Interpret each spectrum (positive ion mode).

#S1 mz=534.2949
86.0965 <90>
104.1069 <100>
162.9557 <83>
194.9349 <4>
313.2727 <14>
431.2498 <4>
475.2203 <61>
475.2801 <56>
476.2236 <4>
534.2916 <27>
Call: Tentatively the lipid LPC 16:0 (C24H50NO7P, [M+K]+). Observed at 370 s.
Peak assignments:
  m/z 86.0965 C5H12N+
  m/z 104.1069 C5H14NO+
  m/z 162.9557 C2H5KO4P+
  m/z 313.2727 C19H37O3+
  m/z 475.2203 C21H41KO7P+ (loss of C3H9N)
  m/z 534.2916 C24H50KNO7P+ (precursor)

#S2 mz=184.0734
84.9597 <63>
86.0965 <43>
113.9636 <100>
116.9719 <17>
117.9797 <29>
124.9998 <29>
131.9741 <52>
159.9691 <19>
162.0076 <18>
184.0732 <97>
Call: The ion is C5H15NO4P+. Much of the strong signal is not assigned to this ion. Observed at 369 s.

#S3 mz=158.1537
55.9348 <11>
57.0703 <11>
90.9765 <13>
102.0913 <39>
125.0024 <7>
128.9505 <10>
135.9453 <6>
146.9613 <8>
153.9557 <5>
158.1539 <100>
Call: C9H20NO+; most likely C9H19NO as [M+H]+. No structure assigned. Observed at 360 s.

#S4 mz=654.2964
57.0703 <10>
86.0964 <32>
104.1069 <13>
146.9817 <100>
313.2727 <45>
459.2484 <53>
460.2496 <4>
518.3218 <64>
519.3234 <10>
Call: Small ions: 104.1069 C5H14NO+, 86.0964 C5H12N+, 57.0703 C4H9+. Commonly read as 86.0964 (leucine or isoleucine immonium), though other structures fit. Observed at 370 s.

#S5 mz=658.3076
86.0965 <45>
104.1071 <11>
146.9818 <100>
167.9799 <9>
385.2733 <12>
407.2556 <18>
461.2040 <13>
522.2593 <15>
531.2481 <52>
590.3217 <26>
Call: Small ions: 104.1071 C5H14NO+, 86.0965 C5H12N+. Commonly read as 86.0965 (leucine or isoleucine immonium), though other structures fit. Observed at 361 s.

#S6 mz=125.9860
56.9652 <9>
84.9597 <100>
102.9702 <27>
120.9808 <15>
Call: Likely calcium adduct ion: CaC3H4NO2+. Observed at 367 s.

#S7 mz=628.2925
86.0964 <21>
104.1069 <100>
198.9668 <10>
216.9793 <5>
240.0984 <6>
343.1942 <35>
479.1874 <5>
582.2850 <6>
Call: Small ions: 104.1069 C5H14NO+, 86.0964 C5H12N+. Commonly read as 104.1069 (choline), 86.0964 (leucine or isoleucine immonium), though other structures fit. Observed at 359 s.

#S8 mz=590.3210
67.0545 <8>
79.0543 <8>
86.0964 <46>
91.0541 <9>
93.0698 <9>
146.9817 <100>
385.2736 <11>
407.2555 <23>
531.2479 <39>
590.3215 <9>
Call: Tentatively the lipid LPC 22:6 (C30H50NO7P, [M+Na]+). Observed at 360 s.
Peak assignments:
  m/z 67.0545 C5H7+
  m/z 79.0543 C6H7+
  m/z 86.0964 C5H12N+
  m/z 91.0541 C7H7+
  m/z 93.0698 C7H9+
  m/z 146.9817 C2H5NaO4P+
  m/z 385.2736 C25H37O3+
  m/z 531.2479 C27H41NaO7P+ (loss of C3H9N)
  m/z 590.3215 C30H50NNaO7P+ (precursor)

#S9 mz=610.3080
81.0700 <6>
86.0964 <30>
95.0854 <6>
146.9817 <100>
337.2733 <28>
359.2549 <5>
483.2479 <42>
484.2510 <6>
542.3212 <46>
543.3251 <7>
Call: Small ions: 95.0854 C7H11+, 86.0964 C5H12N+, 81.0700 C6H9+. Commonly read as 86.0964 (leucine or isoleucine immonium), though other structures fit. Observed at 358 s.

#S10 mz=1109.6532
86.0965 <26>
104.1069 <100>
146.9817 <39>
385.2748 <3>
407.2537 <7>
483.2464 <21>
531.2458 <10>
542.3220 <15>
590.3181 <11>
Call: Best ion formula, uncertain: C56H100N2NaO14P2+. Observed at 361 s.
Peak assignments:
  m/z 86.0965 C5H12N+
  m/z 104.1069 C5H14NO+
  m/z 146.9817 C2H5NaO4P+

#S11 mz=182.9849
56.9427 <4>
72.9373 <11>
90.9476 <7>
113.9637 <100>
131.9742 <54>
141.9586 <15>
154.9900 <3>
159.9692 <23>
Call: Likely inorganic or metal-containing ion. Observed at 371 s.

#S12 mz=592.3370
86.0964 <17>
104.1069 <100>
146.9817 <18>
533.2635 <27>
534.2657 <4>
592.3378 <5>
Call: Tentatively the lipid LPC 22:5 (C30H52NO7P, [M+Na]+). Observed at 372 s.
Peak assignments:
  m/z 86.0964 C5H12N+
  m/z 104.1069 C5H14NO+
  m/z 146.9817 C2H5NaO4P+
  m/z 533.2635 C27H43NaO7P+ (loss of C3H9N)
  m/z 592.3378 C30H52NNaO7P+ (precursor)

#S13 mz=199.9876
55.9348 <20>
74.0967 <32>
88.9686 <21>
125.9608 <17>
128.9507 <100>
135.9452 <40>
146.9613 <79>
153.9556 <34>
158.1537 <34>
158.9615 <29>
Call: Likely inorganic or metal-containing ion. Observed at 357 s.

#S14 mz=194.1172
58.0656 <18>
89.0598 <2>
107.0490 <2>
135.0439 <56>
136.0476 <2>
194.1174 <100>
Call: Tentatively (4-carboxyphenyl)methyl-trimethylazanium, C[N+](C)(C)Cc1ccc(C(=O)O)cc1 (C11H16NO2, [M]+). Observed at 366 s.
Peak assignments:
  m/z 58.0656 C3H8N+
  m/z 107.0490 C7H7O+ (loss of C4H9NO)
  m/z 135.0439 C8H7O2+ (loss of C3H9N)
  m/z 194.1174 C11H16NO2+ (precursor)
Candidates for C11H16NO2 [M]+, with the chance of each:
  (4-carboxyphenyl)methyl-trimethylazanium, C[N+](C)(C)Cc1ccc(C(=O)O)cc1 58%
  (3-carboxyphenyl)methyl-trimethylazanium, C[N+](C)(C)Cc1cccc(C(=O)O)c1 6%
  something else 36%

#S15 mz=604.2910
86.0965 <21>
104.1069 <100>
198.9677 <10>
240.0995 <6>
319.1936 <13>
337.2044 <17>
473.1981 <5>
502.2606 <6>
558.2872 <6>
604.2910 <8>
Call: Ranked ion formulas (unconfirmed): C30H47NNaO8S+ (89% of fragment height). Small ions: 104.1069 C5H14NO+, 86.0965 C5H12N+. Commonly read as 104.1069 (choline), 86.0965 (leucine or isoleucine immonium), though other structures fit. Observed at 357 s.

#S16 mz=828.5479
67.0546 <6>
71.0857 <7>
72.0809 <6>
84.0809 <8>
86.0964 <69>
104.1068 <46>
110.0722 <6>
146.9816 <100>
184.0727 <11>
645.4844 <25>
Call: Likely the lipid PC 38:6 (C46H80NO8P, [M+Na]+). A better scan would help confirm this. Observed at 361 s.
Peak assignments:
  m/z 67.0546 C5H7+
  m/z 71.0857 C5H11+
  m/z 72.0809 C4H10N+
  m/z 84.0809 C5H10N+
  m/z 86.0964 C5H12N+
  m/z 104.1068 C5H14NO+
  m/z 146.9816 C2H5NaO4P+

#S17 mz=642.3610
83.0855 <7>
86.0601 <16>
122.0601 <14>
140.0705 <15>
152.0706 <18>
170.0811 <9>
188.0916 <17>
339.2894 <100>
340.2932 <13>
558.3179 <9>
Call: Small ions: 170.0811 C8H12NO3+, 152.0706 C8H10NO2+, 140.0705 C7H10NO2+, 122.0601 C7H8NO+, 86.0601 C4H8NO+, 83.0855 C6H11+. Observed at 372 s.

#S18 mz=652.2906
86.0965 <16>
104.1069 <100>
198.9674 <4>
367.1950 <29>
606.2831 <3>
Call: Small ions: 104.1069 C5H14NO+, 86.0965 C5H12N+. Commonly read as 104.1069 (choline), though other structures fit. Observed at 367 s.

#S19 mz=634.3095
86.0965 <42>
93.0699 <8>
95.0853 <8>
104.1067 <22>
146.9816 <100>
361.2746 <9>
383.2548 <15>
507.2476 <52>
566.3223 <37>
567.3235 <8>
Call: Small ions: 104.1067 C5H14NO+, 95.0853 C7H11+, 93.0699 C7H9+, 86.0965 C5H12N+. Commonly read as 104.1067 (choline), 86.0965 (leucine or isoleucine immonium), though other structures fit. Observed at 360 s.

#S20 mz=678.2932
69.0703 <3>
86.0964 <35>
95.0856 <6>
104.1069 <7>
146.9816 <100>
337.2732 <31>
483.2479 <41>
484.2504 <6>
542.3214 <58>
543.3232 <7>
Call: Small ions: 104.1069 C5H14NO+, 95.0856 C7H11+, 86.0964 C5H12N+. Observed at 357 s.

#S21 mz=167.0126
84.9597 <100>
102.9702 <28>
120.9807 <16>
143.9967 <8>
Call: Likely inorganic or metal-containing ion. Observed at 357 s.

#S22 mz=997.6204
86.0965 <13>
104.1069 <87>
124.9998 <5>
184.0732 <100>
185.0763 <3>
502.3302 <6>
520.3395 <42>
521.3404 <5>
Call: Small ions: 104.1069 C5H14NO+, 86.0965 C5H12N+. Commonly read as 104.1069 (choline), though other structures fit. Observed at 363 s.

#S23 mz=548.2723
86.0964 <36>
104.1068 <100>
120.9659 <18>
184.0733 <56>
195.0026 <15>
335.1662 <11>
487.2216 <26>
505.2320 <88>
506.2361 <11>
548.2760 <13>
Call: Best ion formula, uncertain: C27H44NNaO7P+. Observed at 362 s.
Peak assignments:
  m/z 86.0964 C5H12N+
  m/z 104.1068 C5H14NO+
  m/z 195.0026 C3H9NaO6P+
  m/z 487.2216 C25H37NaO6P+ (loss of C2H7NO)
  m/z 505.2320 C25H39NaO7P+ (loss of C2H5N)
  m/z 548.2760 C27H44NNaO7P+ (precursor)

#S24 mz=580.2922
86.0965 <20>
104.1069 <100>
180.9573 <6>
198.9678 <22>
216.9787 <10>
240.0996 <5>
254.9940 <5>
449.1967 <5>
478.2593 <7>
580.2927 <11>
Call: Small ions: 104.1069 C5H14NO+, 86.0965 C5H12N+. Commonly read as 104.1069 (choline), 86.0965 (leucine or isoleucine immonium), though other structures fit. Observed at 369 s.

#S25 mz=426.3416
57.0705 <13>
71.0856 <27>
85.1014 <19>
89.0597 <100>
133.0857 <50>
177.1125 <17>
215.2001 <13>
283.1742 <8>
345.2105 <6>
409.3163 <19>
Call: Tentatively CCCCCCCCCOCCOCCOCCOCCOCCOCCO or a related isomer (C21H44O7, [M+NH4]+). Likely class: Organooxygen compounds. Observed at 357 s.
Peak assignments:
  m/z 57.0705 C4H9+
  m/z 71.0856 C5H11+
  m/z 85.1014 C6H13+
  m/z 89.0597 C4H9O2+
  m/z 133.0857 C6H13O3+
  m/z 177.1125 C8H17O4+
  m/z 215.2001 C13H27O2+
  m/z 283.1742 C12H27O7+
  m/z 409.3163 C21H45O7+ (loss of NH3)
Candidates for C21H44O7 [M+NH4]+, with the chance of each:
  CCCCCCCCCOCCOCCOCCOCCOCCOCCO 37%
  CC(C)CCCCCCOCCOCCOCCOCCOCCOCCO (in silico) 4%
  something else 59%

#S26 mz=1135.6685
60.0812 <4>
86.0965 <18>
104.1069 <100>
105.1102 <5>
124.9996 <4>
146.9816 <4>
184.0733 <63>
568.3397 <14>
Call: Likely the lipid LPC 22:6 (C30H50NO7P, [2M+H]+). Another ion of the same compound would help confirm this. Observed at 365 s.
Peak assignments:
  m/z 60.0812 C3H10N+
  m/z 86.0965 C5H12N+
  m/z 104.1069 C5H14NO+
  m/z 184.0733 C5H15NO4P+

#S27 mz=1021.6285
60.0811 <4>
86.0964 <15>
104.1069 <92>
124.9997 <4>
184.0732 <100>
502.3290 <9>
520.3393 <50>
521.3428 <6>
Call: Small ions: 104.1069 C5H14NO+, 86.0964 C5H12N+. Commonly read as 104.1069 (choline), though other structures fit. Observed at 363 s.

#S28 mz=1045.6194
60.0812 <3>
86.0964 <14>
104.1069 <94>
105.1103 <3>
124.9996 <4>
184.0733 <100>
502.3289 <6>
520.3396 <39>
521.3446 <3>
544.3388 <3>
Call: Small ions: 104.1069 C5H14NO+, 86.0964 C5H12N+. Commonly read as 104.1069 (choline), though other structures fit. Observed at 363 s.

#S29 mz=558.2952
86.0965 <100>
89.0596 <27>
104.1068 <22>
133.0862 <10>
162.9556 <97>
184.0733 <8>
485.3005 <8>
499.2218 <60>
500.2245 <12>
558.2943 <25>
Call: C26H50KNO7P+; most likely C26H50NO7P as [M+K]+. No structure assigned. Observed at 358 s.
Peak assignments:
  m/z 86.0965 C5H12N+
  m/z 104.1068 C5H14NO+
  m/z 162.9556 C2H5KO4P+
  m/z 499.2218 C23H41KO7P+ (loss of C3H9N)
  m/z 558.2943 C26H50KNO7P+ (precursor)

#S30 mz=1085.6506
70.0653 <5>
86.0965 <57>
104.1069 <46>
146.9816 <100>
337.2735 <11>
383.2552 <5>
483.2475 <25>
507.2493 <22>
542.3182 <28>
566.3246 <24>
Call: Small ions: 104.1069 C5H14NO+, 86.0965 C5H12N+. Commonly read as 104.1069 (choline), though other structures fit. Observed at 360 s.
